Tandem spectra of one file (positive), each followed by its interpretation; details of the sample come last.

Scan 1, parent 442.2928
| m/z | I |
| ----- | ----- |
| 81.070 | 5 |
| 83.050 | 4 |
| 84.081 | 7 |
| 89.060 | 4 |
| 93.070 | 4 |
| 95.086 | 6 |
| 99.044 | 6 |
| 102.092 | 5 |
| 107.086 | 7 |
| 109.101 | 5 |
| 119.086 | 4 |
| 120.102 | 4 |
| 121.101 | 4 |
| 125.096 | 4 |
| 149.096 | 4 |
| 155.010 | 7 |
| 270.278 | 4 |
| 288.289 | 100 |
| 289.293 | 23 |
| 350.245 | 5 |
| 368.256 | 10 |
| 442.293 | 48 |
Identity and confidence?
Formula candidates: C20H45NO7P+ (88% of fragment height). Fragments with one fitting formula: 107.086 C8H11+, 99.044 C5H7O2+, 95.086 C7H11+, 84.081 C5H10N+, 81.070 C6H9+. RT 4.1 min.

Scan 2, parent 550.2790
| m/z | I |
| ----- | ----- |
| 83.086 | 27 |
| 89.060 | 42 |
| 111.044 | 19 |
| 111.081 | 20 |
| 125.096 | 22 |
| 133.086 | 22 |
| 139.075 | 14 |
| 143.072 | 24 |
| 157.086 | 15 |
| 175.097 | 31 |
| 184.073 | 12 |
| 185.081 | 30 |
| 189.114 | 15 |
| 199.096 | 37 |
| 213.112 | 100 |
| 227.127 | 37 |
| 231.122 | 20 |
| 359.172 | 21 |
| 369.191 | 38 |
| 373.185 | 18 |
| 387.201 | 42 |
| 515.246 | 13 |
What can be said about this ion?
Fragments with one fitting formula: 157.086 C8H13O3+, 125.096 C8H13O+, 111.081 C7H11O+, 111.044 C6H7O2+, 89.060 C4H9O2+, 83.086 C6H11+. Commonly read as 89.060 (polyethylene glycol unit), though other structures fit. RT 4.1 min.

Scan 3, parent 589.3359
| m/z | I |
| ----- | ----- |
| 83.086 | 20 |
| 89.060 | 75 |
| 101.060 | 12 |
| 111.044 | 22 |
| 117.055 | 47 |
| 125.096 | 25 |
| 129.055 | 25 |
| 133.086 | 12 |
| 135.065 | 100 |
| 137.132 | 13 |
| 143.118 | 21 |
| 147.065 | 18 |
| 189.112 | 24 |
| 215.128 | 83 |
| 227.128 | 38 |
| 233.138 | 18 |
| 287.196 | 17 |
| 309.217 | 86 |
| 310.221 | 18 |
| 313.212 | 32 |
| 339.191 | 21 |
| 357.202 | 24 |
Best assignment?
Fragments with one fitting formula: 137.132 C10H17+, 129.055 C6H9O3+, 125.096 C8H13O+, 117.055 C5H9O3+, 111.044 C6H7O2+, 101.060 C5H9O2+, 89.060 C4H9O2+, 83.086 C6H11+. Commonly read as 89.060 (polyethylene glycol unit), though other structures fit. RT 4.2 min.

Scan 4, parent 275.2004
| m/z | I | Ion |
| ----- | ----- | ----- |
| 79.055 | 18 | C6H7+ |
| 81.070 | 29 | C6H9+ |
| 91.055 | 39 | C7H7+ |
| 93.070 | 33 | C7H9+ |
| 95.086 | 28 | C7H11+ |
| 105.070 | 32 | C8H9+ |
| 107.086 | 31 | C8H11+ |
| 109.101 | 15 | C8H13+ |
| 119.086 | 30 | C9H11+ |
| 121.101 | 30 | C9H13+ |
| 131.086 | 20 | C10H11+ |
| 133.101 | 37 |  |
| 135.117 | 27 | C10H15+ |
| 142.159 | 55 |  |
| 145.101 | 25 | C11H13+ |
| 147.117 | 32 | C11H15+ |
| 159.117 | 25 | C12H15+ |
| 161.132 | 17 | C12H17+ |
| 163.112 | 14 | C11H15O+ |
| 173.132 | 31 | C13H17+ |
| 184.206 | 47 |  |
| 275.200 | 100 | C18H27O2+ precursor |
Which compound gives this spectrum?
Composition C18H27O2+; not identified further. Class: Fatty Acyls. Estimated probability 1.00. RT 4.3 min.

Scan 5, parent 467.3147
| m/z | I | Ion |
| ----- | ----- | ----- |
| 81.070 | 26 | C6H9+ |
| 83.050 | 14 | C5H7O+ |
| 89.060 | 17 |  |
| 93.071 | 22 |  |
| 95.086 | 22 | C7H11+ |
| 99.045 | 14 | C5H7O2+ |
| 101.060 | 100 | C5H9O2+ |
| 105.070 | 18 | C8H9+ |
| 107.086 | 29 | C8H11+ |
| 109.103 | 19 |  |
| 119.086 | 23 | C9H11+ |
| 121.101 | 14 | C9H13+ |
| 123.081 | 14 | C8H11O+ |
| 125.096 | 23 | C8H13O+ |
| 131.086 | 13 | C10H11+ |
| 133.101 | 21 |  |
| 145.101 | 17 | C11H13+ |
| 147.119 | 17 |  |
| 149.098 | 19 |  |
| 163.112 | 13 | C11H15O+ |
| 397.183 | 21 |  |
| 467.320 | 22 | C30H43O4+ precursor |
Annotation?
Best ion formula, uncertain: C30H43O4+. The call may need more than this one scan. Estimated probability 0.53. RT 4.3 min.

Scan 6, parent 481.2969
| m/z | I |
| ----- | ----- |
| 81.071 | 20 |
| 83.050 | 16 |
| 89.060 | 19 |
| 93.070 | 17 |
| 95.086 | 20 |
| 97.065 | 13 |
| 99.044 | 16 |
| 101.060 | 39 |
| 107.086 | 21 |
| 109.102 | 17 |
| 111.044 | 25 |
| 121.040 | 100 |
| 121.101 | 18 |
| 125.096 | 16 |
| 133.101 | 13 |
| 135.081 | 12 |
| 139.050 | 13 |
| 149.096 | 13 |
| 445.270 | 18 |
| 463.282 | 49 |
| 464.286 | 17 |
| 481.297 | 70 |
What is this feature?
Fragments with one fitting formula: 149.096 C10H13O+, 139.050 C6H7N2O2+, 135.081 C9H11O+, 125.096 C8H13O+, 121.101 C9H13+, 111.044 C6H7O2+, 109.102 C8H13+, 107.086 C8H11+, 101.060 C5H9O2+, 99.044 C5H7O2+, 97.065 C6H9O+, 95.086 C7H11+, 93.070 C7H9+, 89.060 C4H9O2+, 83.050 C5H7O+, 81.071 C6H9+. Commonly read as 89.060 (polyethylene glycol unit), though other structures fit. RT 4.4 min.

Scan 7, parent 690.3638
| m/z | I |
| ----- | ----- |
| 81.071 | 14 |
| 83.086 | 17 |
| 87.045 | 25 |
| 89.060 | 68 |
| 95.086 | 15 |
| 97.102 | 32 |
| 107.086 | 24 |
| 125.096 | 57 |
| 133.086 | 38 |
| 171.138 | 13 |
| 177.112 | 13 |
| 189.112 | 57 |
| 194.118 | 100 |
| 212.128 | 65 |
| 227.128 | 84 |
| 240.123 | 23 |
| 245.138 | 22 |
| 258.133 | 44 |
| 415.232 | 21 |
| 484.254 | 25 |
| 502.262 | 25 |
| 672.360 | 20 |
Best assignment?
Formula candidates: C40H52NO9+ (96% of fragment height). Fragments with one fitting formula: 125.096 C8H13O+, 107.086 C8H11+, 97.102 C7H13+, 95.086 C7H11+, 89.060 C4H9O2+, 87.045 C4H7O2+, 83.086 C6H11+, 81.071 C6H9+. Commonly read as 89.060 (polyethylene glycol unit), though other structures fit. RT 4.4 min.

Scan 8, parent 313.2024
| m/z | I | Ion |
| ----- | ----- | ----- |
| 79.055 | 9 | C6H7+ |
| 81.070 | 18 | C6H9+ |
| 83.086 | 34 | C6H11+ |
| 93.070 | 10 | C7H9+ |
| 95.086 | 11 | C7H11+ |
| 97.102 | 75 | C7H13+ |
| 98.105 | 6 |  |
| 107.086 | 23 | C8H11+ |
| 109.101 | 9 | C8H13+ |
| 111.081 | 9 | C7H11O+ |
| 121.101 | 8 | C9H13+ |
| 125.096 | 100 | C8H13O+ |
| 126.100 | 9 |  |
| 135.081 | 9 | C9H11O+ |
| 135.117 | 5 | C10H15+ |
| 143.107 | 12 | C8H15O2+ |
| 153.091 | 11 | C9H13O2+ |
| 171.102 | 12 | C9H15O3+ |
| 175.097 | 11 | C8H15O4+ |
| 189.112 | 87 | C9H17O4+ |
| 190.115 | 10 |  |
| 277.216 | 6 |  |
What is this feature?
Best ion formula, uncertain: C17H29O5+. A better scan would help confirm this. Estimated probability 0.69. RT 4.5 min.

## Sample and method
Listed for the study as a whole: Homo sapiens, environmental samples
Mass spectrometer: Orbitrap (Q-Exactive)
Study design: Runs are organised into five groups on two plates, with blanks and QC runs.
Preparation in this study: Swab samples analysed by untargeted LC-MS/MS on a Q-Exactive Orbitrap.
Sample: material: swab
